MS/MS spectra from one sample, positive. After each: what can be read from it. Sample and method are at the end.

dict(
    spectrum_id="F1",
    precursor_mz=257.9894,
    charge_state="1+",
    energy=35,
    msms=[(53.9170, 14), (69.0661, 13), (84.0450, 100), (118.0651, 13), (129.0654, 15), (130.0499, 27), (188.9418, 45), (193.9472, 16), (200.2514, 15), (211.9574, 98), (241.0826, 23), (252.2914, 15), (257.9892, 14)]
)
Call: No confident formula. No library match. RT 636 s.

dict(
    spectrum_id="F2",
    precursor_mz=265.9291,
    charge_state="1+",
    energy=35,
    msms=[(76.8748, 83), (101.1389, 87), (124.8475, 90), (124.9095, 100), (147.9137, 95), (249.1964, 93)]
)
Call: Reads as inorganic or metal-containing ion. Estimated probability 0.65. RT 655 s.

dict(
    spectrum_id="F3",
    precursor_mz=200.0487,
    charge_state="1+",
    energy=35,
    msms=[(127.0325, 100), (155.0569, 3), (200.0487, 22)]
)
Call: Ion formula C7H10N3O2S+; adduct and structure open. A better scan would help confirm this. Estimated probability 0.91. RT 346 s.
Fragment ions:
200.0487: precursor
127.0325: C5H7N2S+

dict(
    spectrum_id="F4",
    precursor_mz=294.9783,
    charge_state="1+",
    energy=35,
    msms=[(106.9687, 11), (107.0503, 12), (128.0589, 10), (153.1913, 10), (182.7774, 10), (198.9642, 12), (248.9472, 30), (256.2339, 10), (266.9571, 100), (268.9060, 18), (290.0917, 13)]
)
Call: Reads as inorganic or metal-containing ion. Estimated probability 0.80. RT 1003 s.

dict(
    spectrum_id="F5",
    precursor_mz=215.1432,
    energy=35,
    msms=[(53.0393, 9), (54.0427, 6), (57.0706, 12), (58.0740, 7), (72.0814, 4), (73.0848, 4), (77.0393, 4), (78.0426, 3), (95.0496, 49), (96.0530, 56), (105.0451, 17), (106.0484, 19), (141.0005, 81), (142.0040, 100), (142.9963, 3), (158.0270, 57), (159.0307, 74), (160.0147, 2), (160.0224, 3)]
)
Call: Small ions: 95.0496 C6H7O+. No confident formula. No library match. The spectrum may be mixed. RT 375 s.

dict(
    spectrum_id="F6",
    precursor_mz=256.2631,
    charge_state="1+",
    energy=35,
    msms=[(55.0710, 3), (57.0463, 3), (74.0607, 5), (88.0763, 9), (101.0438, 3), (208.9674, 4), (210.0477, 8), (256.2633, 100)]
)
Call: C16H34NO+; most likely C16H33NO as [M+H]+. No structure assigned. The spectrum may be mixed. RT 548 s.

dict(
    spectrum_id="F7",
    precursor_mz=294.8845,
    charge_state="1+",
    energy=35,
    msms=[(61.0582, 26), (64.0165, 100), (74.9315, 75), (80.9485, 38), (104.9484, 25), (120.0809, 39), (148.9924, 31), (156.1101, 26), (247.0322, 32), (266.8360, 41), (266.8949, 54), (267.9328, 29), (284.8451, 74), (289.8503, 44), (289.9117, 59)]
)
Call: Reads as inorganic or metal-containing ion. Estimated probability 0.80. RT 579 s.

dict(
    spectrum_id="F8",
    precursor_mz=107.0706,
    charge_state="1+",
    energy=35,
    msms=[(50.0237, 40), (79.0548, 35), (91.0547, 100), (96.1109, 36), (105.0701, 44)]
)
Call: Tentative composition C4H11O3+. This spectrum alone may not be enough to confirm it. Much of the strong signal is not assigned to this ion. RT 1150 s.

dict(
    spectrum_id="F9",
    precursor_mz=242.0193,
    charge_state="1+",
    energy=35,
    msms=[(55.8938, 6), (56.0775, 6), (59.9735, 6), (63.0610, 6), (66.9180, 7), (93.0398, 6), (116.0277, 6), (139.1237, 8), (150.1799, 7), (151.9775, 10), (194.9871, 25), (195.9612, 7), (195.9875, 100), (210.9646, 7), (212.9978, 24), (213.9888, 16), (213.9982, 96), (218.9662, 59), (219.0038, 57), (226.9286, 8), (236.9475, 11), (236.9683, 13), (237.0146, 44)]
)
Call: Neutral losses: C2H4 to 213.9888. No confident formula. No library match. RT 1257 s.

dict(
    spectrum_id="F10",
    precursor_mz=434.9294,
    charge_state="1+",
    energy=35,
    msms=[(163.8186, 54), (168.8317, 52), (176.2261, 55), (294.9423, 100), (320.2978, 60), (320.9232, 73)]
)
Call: Reads as inorganic or metal-containing ion. Estimated probability 0.65. RT 1151 s.

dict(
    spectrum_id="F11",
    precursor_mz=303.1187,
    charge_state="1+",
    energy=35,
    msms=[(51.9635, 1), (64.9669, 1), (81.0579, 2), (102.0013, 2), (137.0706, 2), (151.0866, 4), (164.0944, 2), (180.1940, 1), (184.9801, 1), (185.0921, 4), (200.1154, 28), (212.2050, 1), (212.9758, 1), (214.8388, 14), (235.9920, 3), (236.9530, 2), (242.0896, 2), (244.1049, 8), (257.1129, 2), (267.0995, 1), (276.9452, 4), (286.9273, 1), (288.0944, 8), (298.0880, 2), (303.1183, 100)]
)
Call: C12H19N2O7+; most likely C12H18N2O7 as [M+H]+. No structure assigned. RT 685 s.

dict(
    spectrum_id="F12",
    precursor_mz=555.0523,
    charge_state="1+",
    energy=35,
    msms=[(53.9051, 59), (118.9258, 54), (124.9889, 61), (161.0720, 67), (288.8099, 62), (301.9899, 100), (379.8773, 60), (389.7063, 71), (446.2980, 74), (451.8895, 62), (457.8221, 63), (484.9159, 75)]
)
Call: Reads as inorganic or metal-containing ion. Estimated probability 0.65. RT 595 s.

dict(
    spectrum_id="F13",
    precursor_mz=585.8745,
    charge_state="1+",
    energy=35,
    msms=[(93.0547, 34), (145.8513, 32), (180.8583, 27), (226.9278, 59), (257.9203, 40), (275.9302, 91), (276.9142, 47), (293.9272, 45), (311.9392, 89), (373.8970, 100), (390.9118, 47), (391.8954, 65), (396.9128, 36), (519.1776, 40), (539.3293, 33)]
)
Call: Reads as inorganic or metal-containing ion. Estimated probability 0.65. RT 893 s.

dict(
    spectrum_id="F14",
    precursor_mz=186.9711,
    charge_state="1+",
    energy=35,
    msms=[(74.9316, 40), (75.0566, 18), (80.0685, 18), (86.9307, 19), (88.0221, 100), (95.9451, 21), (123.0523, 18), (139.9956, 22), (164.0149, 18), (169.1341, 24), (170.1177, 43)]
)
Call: No confident formula. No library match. RT 660 s.

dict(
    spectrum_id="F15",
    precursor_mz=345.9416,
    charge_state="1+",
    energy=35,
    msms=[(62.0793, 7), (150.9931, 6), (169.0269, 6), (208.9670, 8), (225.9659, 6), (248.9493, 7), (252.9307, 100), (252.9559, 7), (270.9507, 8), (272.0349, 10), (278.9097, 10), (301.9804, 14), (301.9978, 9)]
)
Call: Reads as inorganic or metal-containing ion. Estimated probability 0.80. RT 823 s.

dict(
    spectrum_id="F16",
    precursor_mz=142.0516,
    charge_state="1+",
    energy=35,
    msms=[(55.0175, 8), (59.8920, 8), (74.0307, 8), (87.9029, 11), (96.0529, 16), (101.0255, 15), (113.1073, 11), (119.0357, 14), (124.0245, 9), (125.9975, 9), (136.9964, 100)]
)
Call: No confident formula. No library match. RT 1043 s.

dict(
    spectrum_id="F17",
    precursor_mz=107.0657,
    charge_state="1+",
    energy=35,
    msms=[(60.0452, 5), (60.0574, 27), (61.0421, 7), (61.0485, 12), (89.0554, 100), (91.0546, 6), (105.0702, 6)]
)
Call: Neutral losses: H2O to 89.0554. No confident formula. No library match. RT 733 s.

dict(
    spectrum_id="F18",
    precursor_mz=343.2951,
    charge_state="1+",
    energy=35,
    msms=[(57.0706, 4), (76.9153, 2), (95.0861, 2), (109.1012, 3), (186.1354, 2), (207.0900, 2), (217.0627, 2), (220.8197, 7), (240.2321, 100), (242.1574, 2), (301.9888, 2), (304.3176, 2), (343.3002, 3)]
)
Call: Ion formula C19H39N2O3+; adduct and structure open. Likely class: Carboxylic acids and derivatives. A better scan would help confirm this. Estimated probability 0.98. RT 484 s.
Fragment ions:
343.3002: precursor
240.2321: C15H30NO+

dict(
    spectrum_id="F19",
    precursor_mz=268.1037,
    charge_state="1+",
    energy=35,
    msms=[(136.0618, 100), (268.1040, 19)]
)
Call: Ion formula C10H14N5O4+; adduct and structure open. A better scan would help confirm this. Estimated probability 0.97. RT 338 s.
Structure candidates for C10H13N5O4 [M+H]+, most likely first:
12% 2-(hydroxymethyl)-5-(2-imino-1H-purin-9-yl)oxolane-3,4-diol, N=c1nc2c(c[nH]1)ncn2C1OC(CO)C(O)C1O
8% 2-(6-aminopurin-9-yl)-5-methoxyoxolane-3,4-diol, COC1OC(n2cnc3c(N)ncnc32)C(O)C1O
7% Adenosine, Nc1ncnc2c1ncn2C1OC(CO)C(O)C1O
3% 2-(hydroxymethyl)-5-(6-imino-7H-purin-1-yl)oxolane-3,4-diol, N=c1c2[nH]cnc2ncn1C1OC(CO)C(O)C1O
70% other
Fragment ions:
268.1040: precursor
136.0618: C5H6N5+

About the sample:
Mass spectrometer: Q Exactive
This injection: time: 12 hours; dose: 90 nM; latitude and longitude as deposited: 48.15 N, 123.01 W; method: HILIC positive mode DDA; setting: Puget Sound seawater, 8 m depth, summer; material: marine particulate matter on filter; treatment: 13C7,15N-labelled homarine
Title: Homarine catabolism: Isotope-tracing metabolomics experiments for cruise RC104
